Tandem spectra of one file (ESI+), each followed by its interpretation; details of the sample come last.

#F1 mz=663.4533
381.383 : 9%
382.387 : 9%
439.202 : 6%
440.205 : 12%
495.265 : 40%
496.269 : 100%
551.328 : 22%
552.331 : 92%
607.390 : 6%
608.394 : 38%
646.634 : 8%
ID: Composition C42H64O4P+; not identified further. Retention time: 2027 s.

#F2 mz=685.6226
105.069 : 7% C8H9+
355.299 : 8% C25H39O+
384.326 : 62% C26H42NO+
386.341 : 100% C26H44NO+
401.352 : 13% C26H45N2O+
403.367 : 12% C26H47N2O+
ID: Best ion formula, uncertain: C44H81N2O3+. Retention time: 2011 s.
Structure candidates for C44H80N2O3 [M+H]+, most likely first: CCCCCCCCCCCCCCCCCC(=O)NCc1cccc(CNC(=O)CCCCCCCCCCC(O)CCCCCC)c1, p=0.15 | CCCCCCCCCCCCCCCCCC(=O)NCc1ccc(CNC(=O)CCCCCCCCCCC(O)CCCCCC)cc1 (in silico), p=0.04 | other, p=0.81

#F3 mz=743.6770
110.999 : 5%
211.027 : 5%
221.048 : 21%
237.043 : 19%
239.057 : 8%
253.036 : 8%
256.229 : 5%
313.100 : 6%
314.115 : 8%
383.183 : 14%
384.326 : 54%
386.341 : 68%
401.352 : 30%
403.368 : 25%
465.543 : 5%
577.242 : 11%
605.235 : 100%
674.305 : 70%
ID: Best ion formula, uncertain: C49H88N2NaO+. This scan alone may not settle the call. Retention time: 2024 s.

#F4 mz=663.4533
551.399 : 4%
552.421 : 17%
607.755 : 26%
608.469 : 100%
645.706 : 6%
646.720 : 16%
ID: Composition C42H64O4P+; not identified further. This scan alone may not settle the call. Some main peaks are unassigned, so the spectrum may be mixed. Retention time: 2028 s.

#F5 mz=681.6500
100.112 : 12% C6H14N+
364.357 : 20% C24H46NO+
381.383 : 82% C24H49N2O+
645.628 : 100% C42H81N2O2+ loss of 2 H2O
ID: Tentatively CCCCCCC(O)CCCCCCCCCCC(=O)NCCCCCCNC(=O)CCCCCCCCCCC(O)CCCCCC or a related isomer (C42H84N2O4, [M+H]+). Likely class: Fatty Acyls. Retention time: 2011 s.
Structure candidates for C42H84N2O4 [M+H]+, most likely first: CCCCCCC(O)CCCCCCCCCCC(=O)NCCCCCCNC(=O)CCCCCCCCCCC(O)CCCCCC, p=0.58 | other, p=0.42

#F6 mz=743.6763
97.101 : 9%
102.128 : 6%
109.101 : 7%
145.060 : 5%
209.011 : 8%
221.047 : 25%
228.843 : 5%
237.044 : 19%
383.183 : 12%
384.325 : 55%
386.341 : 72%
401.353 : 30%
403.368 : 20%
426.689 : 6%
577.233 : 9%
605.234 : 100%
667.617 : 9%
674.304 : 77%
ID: Best ion formula, uncertain: C49H88N2NaO+. This scan alone may not settle the call. Retention time: 2016 s.

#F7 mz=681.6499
100.112 : 13% C6H14N+
364.357 : 21% C24H46NO+
381.383 : 83% C24H49N2O+
645.628 : 100% C42H81N2O2+ loss of 2 H2O
ID: Tentatively CCCCCCC(O)CCCCCCCCCCC(=O)NCCCCCCNC(=O)CCCCCCCCCCC(O)CCCCCC or a related isomer (C42H84N2O4, [M+H]+). Likely class: Fatty Acyls. Retention time: 2019 s.
Structure candidates for C42H84N2O4 [M+H]+, most likely first: CCCCCCC(O)CCCCCCCCCCC(=O)NCCCCCCNC(=O)CCCCCCCCCCC(O)CCCCCC, p=0.58 | other, p=0.42

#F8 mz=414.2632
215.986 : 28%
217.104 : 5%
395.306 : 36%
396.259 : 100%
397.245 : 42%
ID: Composition C25H36NO4+; not identified further. This scan alone may not settle the call. Some main peaks are unassigned, so the spectrum may be mixed. Retention time: 2022 s.

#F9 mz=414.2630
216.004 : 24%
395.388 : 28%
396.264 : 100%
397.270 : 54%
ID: Composition C25H36NO4+; not identified further. This scan alone may not settle the call. Some main peaks are unassigned, so the spectrum may be mixed. Retention time: 2014 s.

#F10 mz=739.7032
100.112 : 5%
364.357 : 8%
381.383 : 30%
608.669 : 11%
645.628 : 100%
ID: Ranked ion formulas (unconfirmed): C49H91N2O2+ (84% of fragment height). If C49H91N2O2+: fragments: 608.669 C41H86NO+, 381.383 C24H49N2O+, 364.357 C24H46NO+, 100.112 C6H14N+. Retention time: 2026 s.

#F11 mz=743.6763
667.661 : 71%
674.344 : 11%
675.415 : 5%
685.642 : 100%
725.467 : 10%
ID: Best ion formula, uncertain: C49H88N2NaO+. This scan alone may not settle the call. Retention time: 2016 s.

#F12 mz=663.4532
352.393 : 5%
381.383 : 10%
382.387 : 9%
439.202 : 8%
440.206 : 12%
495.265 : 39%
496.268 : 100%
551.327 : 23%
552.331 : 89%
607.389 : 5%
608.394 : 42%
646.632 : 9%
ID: Composition C42H64O4P+; not identified further. Retention time: 2019 s.

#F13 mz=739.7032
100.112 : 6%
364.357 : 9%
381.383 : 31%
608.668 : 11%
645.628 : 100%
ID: Ranked ion formulas (unconfirmed): C49H91N2O2+ (81% of fragment height). If C49H91N2O2+: fragments: 645.628 C42H81N2O2+, 608.668 C41H86NO+, 381.383 C24H49N2O+, 364.357 C24H46NO+, 100.112 C6H14N+. Retention time: 2018 s.

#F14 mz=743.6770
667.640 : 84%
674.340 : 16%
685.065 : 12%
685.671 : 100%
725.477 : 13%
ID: Best ion formula, uncertain: C49H88N2NaO+. This scan alone may not settle the call. Some main peaks are unassigned, so the spectrum may be mixed. Retention time: 2024 s.

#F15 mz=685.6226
105.069 : 8% C8H9+
355.299 : 7% C25H39O+
384.326 : 64% C26H42NO+
386.341 : 100% C26H44NO+
401.352 : 14% C26H45N2O+
403.367 : 12% C26H47N2O+
ID: Best ion formula, uncertain: C44H81N2O3+. Retention time: 2020 s.
Structure candidates for C44H80N2O3 [M+H]+, most likely first: CCCCCCCCCCCCCCCCCC(=O)NCc1cccc(CNC(=O)CCCCCCCCCCC(O)CCCCCC)c1, p=0.15 | CCCCCCCCCCCCCCCCCC(=O)NCc1ccc(CNC(=O)CCCCCCCCCCC(O)CCCCCC)cc1 (in silico), p=0.04 | other, p=0.81

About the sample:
Source given for the study: soil microbial community
Instrument: LTQ Orbitrap Velos Pro
Study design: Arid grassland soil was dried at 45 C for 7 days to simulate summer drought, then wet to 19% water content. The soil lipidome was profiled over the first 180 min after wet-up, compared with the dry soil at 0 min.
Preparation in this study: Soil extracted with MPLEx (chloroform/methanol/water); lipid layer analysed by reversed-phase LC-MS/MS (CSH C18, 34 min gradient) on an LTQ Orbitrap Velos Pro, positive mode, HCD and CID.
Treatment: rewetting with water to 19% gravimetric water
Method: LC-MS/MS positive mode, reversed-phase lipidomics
Time: 90 min after wet-up
Material: arid grassland soil
Project: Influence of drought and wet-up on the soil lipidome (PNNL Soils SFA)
